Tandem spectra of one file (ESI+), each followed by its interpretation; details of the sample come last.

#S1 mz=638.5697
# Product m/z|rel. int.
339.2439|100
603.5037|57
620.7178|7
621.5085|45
Ion formula probably C39H76NO5+. A better scan would help confirm this. Much of the strong signal is not assigned to this ion. Retention time: 1398 s.

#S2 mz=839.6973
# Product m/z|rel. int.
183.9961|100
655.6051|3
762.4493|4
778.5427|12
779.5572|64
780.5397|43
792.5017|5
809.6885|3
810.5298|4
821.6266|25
Composition C49H96N2O6P+; not identified further. A better scan would help confirm this. Much of the strong signal is not assigned to this ion. Retention time: 1403 s.

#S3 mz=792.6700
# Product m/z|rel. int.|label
252.2688|12|C17H34N+
264.2687|100|C18H34N+
282.2794|11|C18H36NO+
612.6084|3|
614.6241|5|C42H80NO+
630.6188|3|
Probably HexCer 42:2;O2, C48H91NO8, as [M+H-H2O]+. Retention time: 1407 s.

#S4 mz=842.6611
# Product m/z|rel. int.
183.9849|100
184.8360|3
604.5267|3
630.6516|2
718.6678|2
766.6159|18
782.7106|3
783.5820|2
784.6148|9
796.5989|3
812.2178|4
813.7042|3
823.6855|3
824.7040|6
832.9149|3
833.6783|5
Ion formula probably C48H93NO8P+. A better scan would help confirm this. Much of the strong signal is not assigned to this ion. Retention time: 1408 s.

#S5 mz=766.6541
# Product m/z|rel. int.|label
236.1887|3|
264.2528|70|
340.3492|3|
574.5613|5|
586.5525|100|
588.5626|16|C43H72+•
604.5569|30|C43H72O+•
Ion C46H88NO7+, likely [M+H-H2O]+ of C46H89NO8; structure open. A better scan would help confirm this. Retention time: 1410 s.

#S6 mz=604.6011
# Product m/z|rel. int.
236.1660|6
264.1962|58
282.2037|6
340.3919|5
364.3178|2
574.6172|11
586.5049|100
Composition C40H78NO2+; not identified further. A better scan would help confirm this. Much of the strong signal is not assigned to this ion. Retention time: 1413 s.

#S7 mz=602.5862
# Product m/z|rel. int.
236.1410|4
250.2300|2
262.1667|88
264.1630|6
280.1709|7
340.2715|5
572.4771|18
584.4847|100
Composition C40H76NO2+; not identified further. A better scan would help confirm this. Much of the strong signal is not assigned to this ion. Retention time: 1420 s.

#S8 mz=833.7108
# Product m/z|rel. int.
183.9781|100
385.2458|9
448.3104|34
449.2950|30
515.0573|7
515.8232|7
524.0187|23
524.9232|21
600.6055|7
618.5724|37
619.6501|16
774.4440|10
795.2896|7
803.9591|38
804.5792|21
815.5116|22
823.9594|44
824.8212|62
Ion formula probably C47H98N2O7P+. A better scan would help confirm this. Retention time: 1422 s.

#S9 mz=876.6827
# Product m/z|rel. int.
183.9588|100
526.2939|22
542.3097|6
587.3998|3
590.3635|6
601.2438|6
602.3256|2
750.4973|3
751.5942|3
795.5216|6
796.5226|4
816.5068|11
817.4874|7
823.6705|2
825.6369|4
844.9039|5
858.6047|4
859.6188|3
Ion formula probably C52H95NO7P+. A better scan would help confirm this. Much of the strong signal is not assigned to this ion. Retention time: 1423 s.

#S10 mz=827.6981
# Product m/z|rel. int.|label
184.0005|100|C3H7NO6P+
198.0792|2|
519.1809|2|
618.6344|4|
766.4948|6|
767.6266|35|
768.6149|24|
797.0295|3|
797.7690|9|
798.5641|3|
809.6744|27|
A weak lead: SM 43:2;O2, C48H95N2O6P, [M+H]+. A better scan would help confirm this. Retention time: 1427 s.

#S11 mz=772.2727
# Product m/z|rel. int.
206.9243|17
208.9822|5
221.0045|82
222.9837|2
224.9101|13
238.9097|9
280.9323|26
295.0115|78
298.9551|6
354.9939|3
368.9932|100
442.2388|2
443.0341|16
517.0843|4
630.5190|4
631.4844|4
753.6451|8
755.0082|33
Likely siloxane background ion. A better scan would help confirm this. Retention time: 1429 s.

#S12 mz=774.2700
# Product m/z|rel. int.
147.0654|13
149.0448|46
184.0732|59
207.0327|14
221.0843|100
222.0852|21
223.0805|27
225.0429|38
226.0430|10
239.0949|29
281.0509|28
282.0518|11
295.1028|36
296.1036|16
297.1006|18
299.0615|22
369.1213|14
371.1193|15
Low-mass fragments fit 149.0448 C5H9O5+, 147.0654 C6H11O4+. No formula scored well. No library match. Retention time: 1432 s.

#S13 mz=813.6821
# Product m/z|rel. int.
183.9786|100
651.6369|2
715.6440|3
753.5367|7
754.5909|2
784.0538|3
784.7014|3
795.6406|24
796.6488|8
Ion C47H94N2O6P+, likely [M+H]+ of C47H93N2O6P; structure open. Class: Sphingolipids. Retention time: 1434 s.

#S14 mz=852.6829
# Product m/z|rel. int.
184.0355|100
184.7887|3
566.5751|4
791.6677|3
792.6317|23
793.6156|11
Ion formula probably C50H95NO7P+. A better scan would help confirm this. Retention time: 1435 s.

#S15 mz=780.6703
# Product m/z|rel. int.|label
250.1841|5|
264.2128|67|
354.3121|3|
588.5325|5|
600.5309|100|
602.5518|16|C39H72NO3+
618.5282|31|C35H72NO7+
737.4619|5|
745.5795|2|
Ion C47H90NO7+, likely [M+H-H2O]+ of C47H91NO8; structure open. A better scan would help confirm this. Retention time: 1437 s.

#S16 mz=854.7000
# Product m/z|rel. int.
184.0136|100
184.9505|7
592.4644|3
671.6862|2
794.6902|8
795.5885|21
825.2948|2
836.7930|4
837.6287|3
Ion formula probably C50H97NO7P+. A better scan would help confirm this. Retention time: 1442 s.

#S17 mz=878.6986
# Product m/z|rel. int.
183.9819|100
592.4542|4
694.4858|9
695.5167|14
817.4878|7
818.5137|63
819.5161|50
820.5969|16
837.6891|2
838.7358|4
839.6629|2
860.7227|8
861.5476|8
Ion formula probably C52H97NO7P+. A better scan would help confirm this. Much of the strong signal is not assigned to this ion. Retention time: 1442 s.

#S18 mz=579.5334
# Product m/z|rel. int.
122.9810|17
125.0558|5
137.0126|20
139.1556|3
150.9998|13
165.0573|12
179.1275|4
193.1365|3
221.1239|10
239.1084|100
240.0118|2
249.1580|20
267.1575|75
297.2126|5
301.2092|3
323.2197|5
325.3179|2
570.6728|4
Composition C37H71O4+; not identified further. A better scan would help confirm this. Retention time: 1448 s.

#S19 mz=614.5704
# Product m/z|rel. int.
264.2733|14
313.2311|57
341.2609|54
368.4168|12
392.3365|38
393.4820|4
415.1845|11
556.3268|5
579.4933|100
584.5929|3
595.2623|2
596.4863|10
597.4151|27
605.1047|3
Ion formula probably C37H76NO5+. A better scan would help confirm this. Retention time: 1450 s.

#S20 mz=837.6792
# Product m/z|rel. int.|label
146.9818|10|C2H5NaO4P+
614.6232|2|
632.6353|2|
654.6157|100|C42H81NNaO2+
778.6083|48|C44H86NNaO6P+ (C3H9N lost)
837.6832|4|precursor
Probably SM 42:1;O2, C47H95N2O6P, as [M+Na]+. Retention time: 1453 s.

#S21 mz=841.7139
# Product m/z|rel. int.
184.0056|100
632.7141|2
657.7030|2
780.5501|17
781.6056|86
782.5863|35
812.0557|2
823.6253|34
Ion formula probably C49H98N2O6P+. A better scan would help confirm this. Much of the strong signal is not assigned to this ion. Retention time: 1460 s.

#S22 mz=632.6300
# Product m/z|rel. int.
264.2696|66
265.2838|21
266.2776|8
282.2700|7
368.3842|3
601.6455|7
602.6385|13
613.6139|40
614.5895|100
Likely inorganic or metal-containing ion. A better scan would help confirm this. Retention time: 1465 s.

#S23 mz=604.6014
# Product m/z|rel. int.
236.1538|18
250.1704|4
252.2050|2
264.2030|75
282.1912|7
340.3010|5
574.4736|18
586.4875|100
Composition C40H78NO2+; not identified further. A better scan would help confirm this. Much of the strong signal is not assigned to this ion. Retention time: 1467 s.

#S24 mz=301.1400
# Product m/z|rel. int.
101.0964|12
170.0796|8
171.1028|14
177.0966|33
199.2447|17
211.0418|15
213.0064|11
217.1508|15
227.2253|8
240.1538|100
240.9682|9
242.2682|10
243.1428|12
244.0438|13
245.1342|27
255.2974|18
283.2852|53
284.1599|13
Composition C16H22NaO4+; not identified further. This ion alone may not settle the call. Retention time: 1470 s.

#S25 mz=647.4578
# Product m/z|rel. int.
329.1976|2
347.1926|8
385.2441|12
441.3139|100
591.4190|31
Composition C42H64O3P+; not identified further. A better scan would help confirm this. Retention time: 1472 s.

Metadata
Organism: Homo sapiens
Acquired on: LTQ Velos ETD
Sample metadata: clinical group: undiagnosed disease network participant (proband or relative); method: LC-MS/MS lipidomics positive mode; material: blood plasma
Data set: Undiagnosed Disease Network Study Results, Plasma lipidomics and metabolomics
